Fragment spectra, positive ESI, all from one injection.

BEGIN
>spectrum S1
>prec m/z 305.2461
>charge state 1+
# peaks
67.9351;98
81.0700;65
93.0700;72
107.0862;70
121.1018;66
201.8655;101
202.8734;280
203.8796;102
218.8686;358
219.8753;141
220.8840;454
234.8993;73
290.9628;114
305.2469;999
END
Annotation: The ion is C18H34NaO2+. Another ion of the same compound would help confirm this. The spectrum may be mixed. RT 15.6 min. CE 32.

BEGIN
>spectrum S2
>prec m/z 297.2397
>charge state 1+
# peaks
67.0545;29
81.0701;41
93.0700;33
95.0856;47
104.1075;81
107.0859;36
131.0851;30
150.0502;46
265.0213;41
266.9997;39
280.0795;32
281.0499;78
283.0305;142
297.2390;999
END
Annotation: Low-mass fragments fit 104.1075 C5H14NO+, 95.0856 C7H11+, 93.0700 C7H9+, 81.0701 C6H9+, 67.0545 C5H7+. RT 15.6 min. CE 32.

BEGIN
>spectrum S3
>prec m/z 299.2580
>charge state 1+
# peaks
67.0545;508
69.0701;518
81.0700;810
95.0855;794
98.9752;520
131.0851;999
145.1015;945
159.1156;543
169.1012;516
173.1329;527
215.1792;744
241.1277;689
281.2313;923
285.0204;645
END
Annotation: Low-mass fragments fit 95.0855 C7H11+, 81.0700 C6H9+, 69.0701 C5H9+, 67.0545 C5H7+. RT 15.6 min. CE 32.

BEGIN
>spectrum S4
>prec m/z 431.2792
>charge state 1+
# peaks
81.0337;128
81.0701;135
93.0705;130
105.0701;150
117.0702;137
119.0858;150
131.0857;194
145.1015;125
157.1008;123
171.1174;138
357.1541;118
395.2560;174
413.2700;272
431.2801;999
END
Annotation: Best ion formula, uncertain: C26H39O5+. RT 15.6 min. CE 32.
Peak formulas, by exact mass: 431.2801 C26H39O5+ (precursor); 413.2700 C26H37O4+ (H2O lost); 171.1174 C13H15+; 157.1008 C12H13+; 145.1015 C11H13+; 131.0857 C10H11+; 119.0858 C9H11+; 117.0702 C9H9+; 105.0701 C8H9+; 93.0705 C7H9+; 81.0701 C6H9+; 81.0337 C5H5O+

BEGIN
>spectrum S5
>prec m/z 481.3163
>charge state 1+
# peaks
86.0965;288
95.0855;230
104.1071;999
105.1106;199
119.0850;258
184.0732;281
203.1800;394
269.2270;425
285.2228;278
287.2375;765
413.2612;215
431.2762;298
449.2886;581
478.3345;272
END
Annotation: Low-mass fragments fit 104.1071 C5H14NO+, 95.0855 C7H11+, 86.0965 C5H12N+. RT 15.6 min. CE 32.

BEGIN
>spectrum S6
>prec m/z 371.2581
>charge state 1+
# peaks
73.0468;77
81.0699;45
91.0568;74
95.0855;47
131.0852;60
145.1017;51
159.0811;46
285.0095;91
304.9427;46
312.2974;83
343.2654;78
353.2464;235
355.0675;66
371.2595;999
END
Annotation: The ion is C24H35O3+. RT 15.6 min. CE 32.
Peak formulas, by exact mass: 371.2595 C24H35O3+ (precursor); 159.0811 C11H11O+; 145.1017 C11H13+; 131.0852 C10H11+; 95.0855 C7H11+; 81.0699 C6H9+

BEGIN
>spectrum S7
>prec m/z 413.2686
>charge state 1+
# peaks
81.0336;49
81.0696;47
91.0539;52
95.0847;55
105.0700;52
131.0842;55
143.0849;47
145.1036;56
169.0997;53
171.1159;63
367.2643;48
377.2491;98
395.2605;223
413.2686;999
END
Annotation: The ion is C26H37O4+. RT 15.7 min. CE 32.
Peak formulas, by exact mass: 413.2686 C26H37O4+ (precursor); 377.2491 C26H33O2+ (2 H2O lost); 367.2643 C25H35O2+ (CH2O2 lost); 143.0849 C11H11+; 105.0700 C8H9+; 95.0847 C7H11+; 91.0539 C7H7+; 81.0696 C6H9+; 81.0336 C5H5O+

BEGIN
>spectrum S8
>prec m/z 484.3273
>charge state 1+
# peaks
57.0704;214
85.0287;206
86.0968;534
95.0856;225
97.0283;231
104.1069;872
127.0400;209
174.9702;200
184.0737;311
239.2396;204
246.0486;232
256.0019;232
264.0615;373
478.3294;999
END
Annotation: Low-mass fragments fit 104.1069 C5H14NO+, 97.0283 C5H5O2+, 95.0856 C7H11+, 86.0968 C5H12N+, 85.0287 C4H5O2+, 57.0704 C4H9+. RT 15.7 min. CE 32.

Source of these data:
Organism: Homo sapiens
Acquired on: Thermo Q Exactive HF-X Orbitrap
Study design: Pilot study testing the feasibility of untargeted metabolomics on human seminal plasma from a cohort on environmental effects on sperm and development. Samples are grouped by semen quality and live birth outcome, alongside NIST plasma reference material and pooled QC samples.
Material: NIST SRM 1950 blood plasma
Run type: standard
Sample: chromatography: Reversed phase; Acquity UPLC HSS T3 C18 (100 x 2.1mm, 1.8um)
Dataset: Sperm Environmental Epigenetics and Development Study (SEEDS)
